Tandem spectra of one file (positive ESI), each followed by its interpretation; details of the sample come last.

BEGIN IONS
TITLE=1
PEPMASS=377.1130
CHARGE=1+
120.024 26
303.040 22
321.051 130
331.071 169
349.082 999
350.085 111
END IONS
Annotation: Precursor loses C2H4 to 349.082, C2H6O to 331.071, C4H8 to 321.051. Ranked ion formulas (unconfirmed): C21H17N2O5+ (66% of fragment height). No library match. Observed at 31.5 min.

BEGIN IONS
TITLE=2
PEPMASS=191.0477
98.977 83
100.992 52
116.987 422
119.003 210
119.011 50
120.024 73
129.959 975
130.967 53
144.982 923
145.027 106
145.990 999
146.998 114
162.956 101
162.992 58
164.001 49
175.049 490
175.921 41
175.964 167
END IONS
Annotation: Reads as metal adduct ion. Observed at 31.4 min.

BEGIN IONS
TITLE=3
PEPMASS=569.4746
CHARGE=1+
209.165 197 C12H21N2O+
210.149 37
226.191 71 C12H24N3O+
227.176 35
326.280 28
336.228 143 C20H32O4+•
343.307 999 C18H39N4O2+
417.322 46
435.333 414 C26H45NO4+•
453.344 769 C24H45N4O4+ loss of C6H16N2
551.465 519 C30H59N6O3+ loss of H2O
552.448 75 C30H58N5O4+ loss of NH3
569.476 47 C30H61N6O4+ precursor
END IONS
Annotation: C30H61N6O4+; most likely C30H60N6O4 as [M+H]+. No structure assigned. Likely class: Carboxylic acids and derivatives. Observed at 29.4 min.
Ranked candidates for C30H60N6O4 [M+H]+: NCCCCCCNC(=O)CCCCC(=O)NCCCCCCNC(=O)CCCCC(=O)NCCCCCCN (in silico) (14%); other (86%)

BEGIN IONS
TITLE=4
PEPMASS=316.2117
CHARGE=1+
95.923 62
115.039 147 C5H7O3+
120.024 393
123.117 999 C9H15+ loss of C7H15NO5
128.107 172 C7H14NO+ loss of C9H16O4
157.885 54
176.091 109 C7H14NO4+ loss of C9H16O
184.170 439 C11H22NO+ loss of C5H8O4
216.123 769 C10H18NO4+ loss of C6H12O
249.090 65
255.159 272 C14H23O4+ loss of C2H7NO
260.151 89
270.239 52
283.711 51
285.841 53
298.885 77
304.701 51
309.967 63
END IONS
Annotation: [M+H]+ of C16H29NO5; a weak lead is COC(=O)CCC(=O)OCCN1C(C)(C)CC(O)CC1(C)C or something close to it. Likely class: Fatty Acyls. Observed at 26.6 min.
Ranked candidates for C16H29NO5 [M+H]+: COC(=O)CCC(=O)OCCN1C(C)(C)CC(O)CC1(C)C (25%); C=C(CC(=O)OC)OOCCN1C(C)(C)CC(O)CC1(C)C (12%); COC(=O)CCC(=O)OCCN1C(C)(C)CCC(O)C1(C)C (4%); other (59%)

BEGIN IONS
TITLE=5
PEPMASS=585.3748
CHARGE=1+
184.169 23
202.107 238 C9H16NO4+
284.186 633 C15H26NO4+
302.196 180 C15H28NO5+
385.270 668 C20H37N2O5+
402.212 543 C19H32NO8+ loss of C11H21NO
424.306 24
467.348 571 C26H47N2O5+ loss of C4H6O4
485.359 999 C26H49N2O6+ loss of C4H4O3
524.323 66 C28H46NO8+ loss of C2H7NO
END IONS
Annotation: Best ion formula, uncertain: C30H53N2O9+. Observed at 28.1 min.

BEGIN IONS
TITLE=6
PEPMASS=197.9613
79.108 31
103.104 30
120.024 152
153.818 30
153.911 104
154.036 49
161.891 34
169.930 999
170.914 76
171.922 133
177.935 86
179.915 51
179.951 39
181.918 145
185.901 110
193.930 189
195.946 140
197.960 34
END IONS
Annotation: Reads as inorganic or metal-containing ion. Observed at 30.6 min.

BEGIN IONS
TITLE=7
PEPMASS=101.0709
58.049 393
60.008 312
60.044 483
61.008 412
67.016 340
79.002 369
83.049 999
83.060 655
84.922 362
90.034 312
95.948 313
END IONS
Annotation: Best ion formula, uncertain: C4H9N2O+. Much of the strong signal is not assigned to this ion. Observed at 26.4 min.

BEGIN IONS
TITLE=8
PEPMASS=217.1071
111.044 42 C6H7O2+ loss of C4H10O3
111.080 47 C7H11O+ loss of C3H6O4
120.024 87
155.070 999 C8H11O3+ loss of C2H6O2
173.081 480 C8H13O4+ loss of C2H4O
174.053 25
199.097 405 C10H15O4+ loss of H2O
END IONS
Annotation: Best ion formula, uncertain: C10H17O5+. The call may need more than this one scan. Observed at 30.5 min.
Ranked candidates: bis(2-hydroxyethyl) hexanedioate, O=C(CCCCC(=O)OCCO)OCCO as [M+H-H2O]+ (10%); Lactone G (AA-DEG), O=C1CCCCC(=O)OCCOCCO1 as [M+H]+ (10%); 6-[2-(2-hydroxyethoxy)ethoxy]-6-oxohexanoic acid, O=C(O)CCCCC(=O)OCCOCCO as [M+H-H2O]+ (7%); other (73%)

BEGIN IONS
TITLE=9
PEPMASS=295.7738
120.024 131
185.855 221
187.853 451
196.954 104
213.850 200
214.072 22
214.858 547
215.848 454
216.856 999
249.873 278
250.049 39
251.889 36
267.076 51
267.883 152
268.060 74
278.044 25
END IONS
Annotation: Reads as inorganic or metal-containing ion. Observed at 29.5 min.

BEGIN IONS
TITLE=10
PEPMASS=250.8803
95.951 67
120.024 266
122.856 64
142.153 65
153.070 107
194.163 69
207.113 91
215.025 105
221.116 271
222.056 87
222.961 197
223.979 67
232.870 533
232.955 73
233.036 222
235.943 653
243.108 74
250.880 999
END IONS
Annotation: Best ion formula, uncertain: C2H4Cl3NaO4P+. Much of the strong signal is not assigned to this ion. Observed at 29.2 min.

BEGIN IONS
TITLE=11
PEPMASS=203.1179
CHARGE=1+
59.054 50
64.075 50
72.954 57
75.012 52
77.878 50
82.878 53
120.024 401
124.149 48
147.068 100 C9H9NO+•
162.059 49
162.091 999 C10H12NO+ loss of C2H3N
178.041 53
187.198 59
197.850 63
203.118 235 C12H15N2O+ precursor
END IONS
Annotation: Best ion formula, uncertain: C12H15N2O+. Observed at 28.5 min.

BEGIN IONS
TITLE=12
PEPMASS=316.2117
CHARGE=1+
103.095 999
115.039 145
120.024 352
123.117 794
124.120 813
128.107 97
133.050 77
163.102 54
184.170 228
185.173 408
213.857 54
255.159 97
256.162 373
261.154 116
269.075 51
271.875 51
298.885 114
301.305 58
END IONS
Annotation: Precursor loses C5H8O4 to 184.170. No confident formula. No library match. Observed at 27.1 min.

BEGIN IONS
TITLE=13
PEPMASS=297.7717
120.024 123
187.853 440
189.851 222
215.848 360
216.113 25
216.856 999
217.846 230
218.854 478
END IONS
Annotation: Reads as inorganic or metal-containing ion. Observed at 29.5 min.

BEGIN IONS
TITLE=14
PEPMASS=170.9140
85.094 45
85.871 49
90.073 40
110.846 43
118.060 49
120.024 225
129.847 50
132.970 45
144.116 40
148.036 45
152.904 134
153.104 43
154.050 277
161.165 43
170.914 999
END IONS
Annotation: Precursor loses H2O to 152.904. No confident formula. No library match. Observed at 26.6 min.

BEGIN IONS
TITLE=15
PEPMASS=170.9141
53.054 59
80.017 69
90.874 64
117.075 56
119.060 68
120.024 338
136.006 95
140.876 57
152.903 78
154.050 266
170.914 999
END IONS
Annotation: Precursor loses H2O to 152.903. No confident formula. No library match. Observed at 28.6 min.

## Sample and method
Source given for the study: environmental samples
Instrument: LTQ Orbitrap Velos Pro
Study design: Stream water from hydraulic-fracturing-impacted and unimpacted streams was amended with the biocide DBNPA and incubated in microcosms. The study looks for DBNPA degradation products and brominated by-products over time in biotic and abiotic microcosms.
Run details: time: day 21; material: stream water; health: hydraulic fracturing unimpacted; microcosm type: biotic; treatment: DBNPA biocide; setting: East Elk stream
Project: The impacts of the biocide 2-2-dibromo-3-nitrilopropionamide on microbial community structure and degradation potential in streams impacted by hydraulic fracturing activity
Keywords: DBNPA, small molecule, bromine, stream water, fracking, metabolite
